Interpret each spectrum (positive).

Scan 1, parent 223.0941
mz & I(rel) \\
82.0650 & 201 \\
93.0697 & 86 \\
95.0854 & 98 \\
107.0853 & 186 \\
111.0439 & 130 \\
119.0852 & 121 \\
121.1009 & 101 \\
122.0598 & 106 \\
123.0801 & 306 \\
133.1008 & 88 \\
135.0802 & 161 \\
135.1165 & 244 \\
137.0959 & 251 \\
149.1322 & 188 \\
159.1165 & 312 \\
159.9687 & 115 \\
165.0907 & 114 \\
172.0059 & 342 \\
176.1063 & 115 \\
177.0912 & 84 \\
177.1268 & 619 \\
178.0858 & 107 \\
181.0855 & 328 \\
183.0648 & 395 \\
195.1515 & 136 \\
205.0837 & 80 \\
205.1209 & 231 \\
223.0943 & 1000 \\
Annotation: Ion formula probably C10H16NaO4+. A better scan would help confirm this. Elutes at 3.2 min.

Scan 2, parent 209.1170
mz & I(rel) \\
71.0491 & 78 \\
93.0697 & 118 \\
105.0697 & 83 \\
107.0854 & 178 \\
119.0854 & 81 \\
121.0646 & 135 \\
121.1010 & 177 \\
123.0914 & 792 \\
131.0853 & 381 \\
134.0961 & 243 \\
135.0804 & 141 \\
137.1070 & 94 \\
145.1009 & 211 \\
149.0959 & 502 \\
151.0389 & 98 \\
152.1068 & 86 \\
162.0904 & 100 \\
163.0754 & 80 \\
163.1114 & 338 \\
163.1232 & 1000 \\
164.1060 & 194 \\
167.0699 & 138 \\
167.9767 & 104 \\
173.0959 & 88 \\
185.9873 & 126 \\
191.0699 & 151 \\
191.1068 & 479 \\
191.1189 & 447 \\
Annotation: The ion is C12H17O3+. Elutes at 3.2 min.

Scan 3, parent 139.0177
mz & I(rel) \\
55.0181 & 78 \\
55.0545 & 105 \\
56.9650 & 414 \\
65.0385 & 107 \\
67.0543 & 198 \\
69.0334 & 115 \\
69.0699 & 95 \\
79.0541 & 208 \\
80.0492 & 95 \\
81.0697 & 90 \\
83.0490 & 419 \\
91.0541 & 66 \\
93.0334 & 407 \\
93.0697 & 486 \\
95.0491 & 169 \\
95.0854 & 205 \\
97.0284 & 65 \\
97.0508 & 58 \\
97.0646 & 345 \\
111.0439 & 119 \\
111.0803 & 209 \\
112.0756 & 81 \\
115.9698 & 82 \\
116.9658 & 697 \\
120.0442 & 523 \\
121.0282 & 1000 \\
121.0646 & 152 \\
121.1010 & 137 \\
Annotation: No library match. No confident formula. Low-mass fragments fit 65.0385 C5H5+, 55.0545 C4H7+. Elutes at 3.2 min.

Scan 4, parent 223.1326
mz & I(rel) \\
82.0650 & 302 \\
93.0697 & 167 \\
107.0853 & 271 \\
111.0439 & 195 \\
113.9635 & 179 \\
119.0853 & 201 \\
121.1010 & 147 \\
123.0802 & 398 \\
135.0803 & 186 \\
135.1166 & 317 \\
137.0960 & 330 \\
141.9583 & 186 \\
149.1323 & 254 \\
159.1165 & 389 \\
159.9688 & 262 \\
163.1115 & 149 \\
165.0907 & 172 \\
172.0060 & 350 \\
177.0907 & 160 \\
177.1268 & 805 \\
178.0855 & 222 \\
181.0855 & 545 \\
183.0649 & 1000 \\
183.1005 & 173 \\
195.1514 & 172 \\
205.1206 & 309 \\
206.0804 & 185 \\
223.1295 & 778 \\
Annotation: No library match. No confident formula. Precursor loses C3H6 to 181.0855, CH2O2 to 177.1268, CH2O2 + H2O to 159.1165, C2H2O3 to 149.1323. Low-mass fragments fit 163.1115 C11H15O+, 159.1165 C12H15+, 149.1323 C11H17+, 137.0960 C9H13O+, 135.1166 C10H15+, 135.0803 C9H11O+, 123.0802 C8H11O+, 121.1010 C9H13+, 119.0853 C9H11+, 111.0439 C6H7O2+, 107.0853 C8H11+, 93.0697 C7H9+. Elutes at 3.2 min.

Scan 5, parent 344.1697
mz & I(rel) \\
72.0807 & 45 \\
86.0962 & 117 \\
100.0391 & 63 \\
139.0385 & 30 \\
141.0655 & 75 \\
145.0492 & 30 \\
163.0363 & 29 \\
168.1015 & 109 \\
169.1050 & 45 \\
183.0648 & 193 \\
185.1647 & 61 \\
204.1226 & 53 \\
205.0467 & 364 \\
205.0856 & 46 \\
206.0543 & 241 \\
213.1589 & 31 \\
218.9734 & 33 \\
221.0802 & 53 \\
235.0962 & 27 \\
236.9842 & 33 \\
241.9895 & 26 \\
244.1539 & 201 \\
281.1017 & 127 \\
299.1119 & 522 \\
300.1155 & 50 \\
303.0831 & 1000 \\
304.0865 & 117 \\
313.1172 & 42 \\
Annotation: Ion formula probably C16H26NO7+. Another ion of the same compound would help confirm this. Some main peaks are unassigned, so the spectrum may be mixed. Elutes at 3.2 min.

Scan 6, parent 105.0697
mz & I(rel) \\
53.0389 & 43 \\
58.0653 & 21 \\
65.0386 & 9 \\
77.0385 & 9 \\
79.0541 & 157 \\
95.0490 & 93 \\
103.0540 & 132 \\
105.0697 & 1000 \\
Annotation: The ion is C8H9+. Elutes at 3.2 min.

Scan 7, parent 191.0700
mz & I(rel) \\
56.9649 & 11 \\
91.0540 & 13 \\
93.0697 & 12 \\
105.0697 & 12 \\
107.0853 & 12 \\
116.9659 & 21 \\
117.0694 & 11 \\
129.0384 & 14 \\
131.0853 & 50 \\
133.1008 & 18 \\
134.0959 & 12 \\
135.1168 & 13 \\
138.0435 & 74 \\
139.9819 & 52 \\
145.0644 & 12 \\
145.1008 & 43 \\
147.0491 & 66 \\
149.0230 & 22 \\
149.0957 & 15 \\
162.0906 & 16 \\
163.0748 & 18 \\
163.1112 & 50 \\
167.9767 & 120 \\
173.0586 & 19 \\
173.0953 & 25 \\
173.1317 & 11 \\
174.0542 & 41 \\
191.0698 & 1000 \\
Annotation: Ion formula probably C11H11O3+. A better scan would help confirm this. Elutes at 3.2 min.

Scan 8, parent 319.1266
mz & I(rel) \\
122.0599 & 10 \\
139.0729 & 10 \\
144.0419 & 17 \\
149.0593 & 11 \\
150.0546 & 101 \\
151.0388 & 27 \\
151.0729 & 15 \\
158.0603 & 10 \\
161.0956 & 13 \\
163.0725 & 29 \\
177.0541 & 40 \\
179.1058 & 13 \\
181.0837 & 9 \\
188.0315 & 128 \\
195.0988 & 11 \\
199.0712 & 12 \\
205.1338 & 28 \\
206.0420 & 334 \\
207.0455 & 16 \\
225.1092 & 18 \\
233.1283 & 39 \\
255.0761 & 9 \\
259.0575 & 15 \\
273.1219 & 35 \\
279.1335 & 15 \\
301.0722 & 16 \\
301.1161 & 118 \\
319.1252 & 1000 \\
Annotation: Ion formula probably C14H20N2NaO5+. (p = 0.61). Elutes at 3.2 min.
Fragment ions: 319.1252 = precursor | 301.1161 = C14H18N2NaO4+ loss of H2O | 279.1335 = C14H19N2O4+ loss of HNaO | 259.0575 = C12H12NaO5+ loss of C2H8N2 | 233.1283 = C13H17N2O2+ loss of CH3NaO3 | 225.1092 = C10H18NaO4+ loss of C4H2N2O | 206.0420 = C8H9NNaO4+ | 205.1338 = C12H17N2O+ | 188.0315 = C8H7NNaO3+ | 177.0541 = C10H9O3+ | 163.0725 = C8H12NaO2+ | 151.0729 = C7H12NaO2+ | 151.0388 = C8H7O3+ | 150.0546 = C8H8NO2+ | 144.0419 = C7H7NNaO+

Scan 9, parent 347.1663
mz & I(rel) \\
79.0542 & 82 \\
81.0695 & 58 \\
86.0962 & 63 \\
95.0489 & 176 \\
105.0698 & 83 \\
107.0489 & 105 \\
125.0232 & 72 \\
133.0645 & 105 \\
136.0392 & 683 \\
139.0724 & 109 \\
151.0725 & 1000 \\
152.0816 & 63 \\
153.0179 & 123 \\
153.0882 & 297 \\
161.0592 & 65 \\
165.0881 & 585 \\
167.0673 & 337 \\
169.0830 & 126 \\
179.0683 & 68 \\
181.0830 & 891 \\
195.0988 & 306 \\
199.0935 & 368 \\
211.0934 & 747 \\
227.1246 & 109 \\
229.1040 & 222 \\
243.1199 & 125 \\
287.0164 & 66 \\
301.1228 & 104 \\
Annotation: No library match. Candidate ion formulas, none certain: C12H23N6O6+ 0.45; C14H28NaO8+ 0.09. Low-mass fragments fit 152.0816 C7H10N3O+, 125.0232 C6H5O3+, 107.0489 C7H7O+, 105.0698 C8H9+, 95.0489 C6H7O+, 86.0962 C5H12N+, 81.0695 C6H9+, 79.0542 C6H7+. Elutes at 3.2 min.

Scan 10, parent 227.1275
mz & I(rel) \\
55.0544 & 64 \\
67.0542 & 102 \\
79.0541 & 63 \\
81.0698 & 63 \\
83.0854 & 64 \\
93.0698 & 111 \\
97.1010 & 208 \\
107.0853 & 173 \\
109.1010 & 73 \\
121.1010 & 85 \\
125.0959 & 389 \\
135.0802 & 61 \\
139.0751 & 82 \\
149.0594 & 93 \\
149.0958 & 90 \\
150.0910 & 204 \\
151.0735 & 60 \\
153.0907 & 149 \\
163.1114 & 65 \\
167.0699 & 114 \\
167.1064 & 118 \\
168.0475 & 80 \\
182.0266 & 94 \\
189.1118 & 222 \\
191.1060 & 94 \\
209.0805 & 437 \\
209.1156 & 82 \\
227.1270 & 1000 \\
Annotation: The ion is C12H19O4+. (p = 0.98). Elutes at 3.2 min.
Fragment ions: 227.1270 = precursor | 191.1060 = C12H15O2+ loss of 2 H2O | 189.1118 = C9H17O4+ loss of C3H2 | 167.1064 = C10H15O2+ loss of C2H4O2 | 167.0699 = C9H11O3+ loss of C3H8O | 163.1114 = C11H15O+ loss of CH2O2 + H2O | 153.0907 = C9H13O2+ loss of C3H6O2 | 149.0958 = C10H13O+ loss of C2H6O3 | 149.0594 = C9H9O2+ loss of C3H10O2 | 139.0751 = C8H11O2+ loss of C4H8O2 | 135.0802 = C9H11O+ loss of C3H8O3 | 125.0959 = C8H13O+ | 121.1010 = C9H13+ | 109.1010 = C8H13+ | 107.0853 = C8H11+ | 97.1010 = C7H13+ | 93.0698 = C7H9+ | 83.0854 = C6H11+ | 81.0698 = C6H9+ | 79.0541 = C6H7+ | 67.0542 = C5H7+ | 55.0544 = C4H7+

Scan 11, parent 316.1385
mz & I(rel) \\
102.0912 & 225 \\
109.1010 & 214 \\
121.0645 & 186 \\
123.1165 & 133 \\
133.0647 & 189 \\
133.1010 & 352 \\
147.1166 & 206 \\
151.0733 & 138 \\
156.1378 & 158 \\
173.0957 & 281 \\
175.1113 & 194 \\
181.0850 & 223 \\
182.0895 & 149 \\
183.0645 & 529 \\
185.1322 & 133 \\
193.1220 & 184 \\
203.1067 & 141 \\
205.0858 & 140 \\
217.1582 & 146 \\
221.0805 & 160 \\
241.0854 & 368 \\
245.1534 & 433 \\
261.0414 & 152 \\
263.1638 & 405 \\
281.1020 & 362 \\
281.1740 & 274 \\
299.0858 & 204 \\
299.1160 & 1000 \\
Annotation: The ion is C14H22NO7+. A better scan would help confirm this. (p = 0.95). Elutes at 3.2 min.
Fragment ions: 281.1020 = C14H17O6+ loss of H2O + NH3 | 221.0805 = C12H13O4+ loss of C2H9NO3 | 205.0858 = C12H13O3+ | 203.1067 = C13H15O2+ | 193.1220 = C12H17O2+ | 183.0645 = C9H11O4+ | 181.0850 = C10H13O3+ | 175.1113 = C12H15O+ | 173.0957 = C12H13O+ | 156.1378 = C9H18NO+ | 147.1166 = C11H15+ | 133.1010 = C10H13+ | 133.0647 = C9H9O+ | 123.1165 = C9H15+ | 121.0645 = C8H9O+ | 109.1010 = C8H13+

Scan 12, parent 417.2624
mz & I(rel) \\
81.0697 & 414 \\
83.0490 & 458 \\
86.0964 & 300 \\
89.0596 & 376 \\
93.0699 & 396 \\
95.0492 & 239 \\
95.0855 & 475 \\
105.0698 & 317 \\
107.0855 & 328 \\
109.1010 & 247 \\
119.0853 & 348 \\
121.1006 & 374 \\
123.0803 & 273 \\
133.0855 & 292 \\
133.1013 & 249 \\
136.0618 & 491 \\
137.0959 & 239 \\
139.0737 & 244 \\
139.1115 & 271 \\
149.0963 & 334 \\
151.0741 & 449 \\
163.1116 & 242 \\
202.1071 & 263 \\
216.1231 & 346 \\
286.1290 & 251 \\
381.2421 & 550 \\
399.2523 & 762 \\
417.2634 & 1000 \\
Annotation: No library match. No confident formula. Precursor loses H2O to 399.2523, 2 H2O to 381.2421. Low-mass fragments fit 163.1116 C11H15O+, 149.0963 C10H13O+, 139.1115 C9H15O+, 137.0959 C9H13O+, 136.0618 C5H6N5+, 133.1013 C10H13+, 133.0855 C6H13O3+, 123.0803 C8H11O+, 121.1006 C9H13+, 119.0853 C9H11+, 109.1010 C8H13+, 107.0855 C8H11+, 105.0698 C8H9+, 95.0855 C7H11+, 95.0492 C6H7O+, 93.0699 C7H9+, 89.0596 C4H9O2+, 86.0964 C5H12N+, 83.0490 C5H7O+, 81.0697 C6H9+. Often a marker: 136.0618 (protonated adenine), 133.0855 (polyethylene glycol unit), 89.0596 (polyethylene glycol unit); isomers are possible. Elutes at 3.2 min.

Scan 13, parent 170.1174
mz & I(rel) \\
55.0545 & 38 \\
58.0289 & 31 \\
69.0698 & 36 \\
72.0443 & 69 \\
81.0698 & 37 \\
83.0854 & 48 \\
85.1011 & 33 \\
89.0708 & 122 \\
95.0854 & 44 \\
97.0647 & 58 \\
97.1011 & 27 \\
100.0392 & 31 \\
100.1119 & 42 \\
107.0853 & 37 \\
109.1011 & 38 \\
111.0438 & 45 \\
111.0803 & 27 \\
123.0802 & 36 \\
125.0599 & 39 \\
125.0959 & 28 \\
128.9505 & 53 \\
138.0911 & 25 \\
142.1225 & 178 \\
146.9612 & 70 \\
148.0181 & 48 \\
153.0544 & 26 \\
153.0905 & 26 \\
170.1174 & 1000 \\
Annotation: C9H16NO2+; most likely C9H15NO2 as [M+H]+. No structure assigned. (p = 0.89). Elutes at 3.2 min.
Fragment ions: 170.1174 = precursor | 153.0905 = C9H13O2+ loss of NH3 | 142.1225 = C8H16NO+ loss of CO | 138.0911 = C8H12NO+ loss of CH4O | 125.0959 = C8H13O+ loss of CH3NO | 125.0599 = C7H9O2+ loss of C2H7N | 123.0802 = C8H11O+ loss of CH5NO | 111.0803 = C7H11O+ loss of C2H5NO | 111.0438 = C6H7O2+ loss of C3H9N | 109.1011 = C8H13+ loss of CH3NO2 | 107.0853 = C8H11+ loss of CH5NO2 | 100.1119 = C6H14N+ loss of C3H2O2 | 100.0392 = C4H6NO2+ loss of C5H10 | 97.1011 = C7H13+ loss of C2H3NO2 | 97.0647 = C6H9O+ loss of C3H7NO | 95.0854 = C7H11+ loss of C2H5NO2 | 85.1011 = C6H13+ loss of C3H3NO2 | 83.0854 = C6H11+ loss of C3H5NO2 | 81.0698 = C6H9+ loss of C3H7NO2 | 72.0443 = C3H6NO+ loss of C6H10O | 69.0698 = C5H9+ | 58.0289 = C2H4NO+ | 55.0545 = C4H7+

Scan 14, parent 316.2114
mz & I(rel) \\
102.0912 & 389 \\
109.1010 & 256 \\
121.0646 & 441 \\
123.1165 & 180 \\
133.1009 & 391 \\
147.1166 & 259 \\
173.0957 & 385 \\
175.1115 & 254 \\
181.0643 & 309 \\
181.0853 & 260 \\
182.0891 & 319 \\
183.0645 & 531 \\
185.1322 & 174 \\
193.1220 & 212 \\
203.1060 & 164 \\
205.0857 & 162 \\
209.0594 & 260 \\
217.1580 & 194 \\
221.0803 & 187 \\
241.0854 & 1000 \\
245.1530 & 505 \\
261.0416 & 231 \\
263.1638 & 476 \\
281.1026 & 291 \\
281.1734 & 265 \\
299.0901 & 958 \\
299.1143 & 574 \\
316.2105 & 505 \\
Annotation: Ion formula probably C16H30NO5+. A better scan would help confirm this. Elutes at 3.2 min.

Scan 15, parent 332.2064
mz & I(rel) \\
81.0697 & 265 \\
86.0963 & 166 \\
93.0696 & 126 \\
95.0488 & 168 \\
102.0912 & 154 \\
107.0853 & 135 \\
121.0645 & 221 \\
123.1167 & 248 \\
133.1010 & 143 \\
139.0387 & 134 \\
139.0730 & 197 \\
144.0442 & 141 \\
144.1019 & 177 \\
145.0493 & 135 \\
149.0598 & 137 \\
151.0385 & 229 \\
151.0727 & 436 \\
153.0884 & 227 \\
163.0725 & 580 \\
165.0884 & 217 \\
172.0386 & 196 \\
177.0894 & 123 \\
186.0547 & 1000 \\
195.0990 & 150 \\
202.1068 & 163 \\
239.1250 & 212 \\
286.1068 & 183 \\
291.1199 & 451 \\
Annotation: Ion formula probably C16H30NO6+. A better scan would help confirm this. Elutes at 3.2 min.

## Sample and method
Species: Alternaria
Acquired on: Q Exactive
Sample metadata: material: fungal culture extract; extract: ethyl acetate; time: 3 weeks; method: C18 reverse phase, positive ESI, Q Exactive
Title: Chemical and Genetic Fungal Diversity
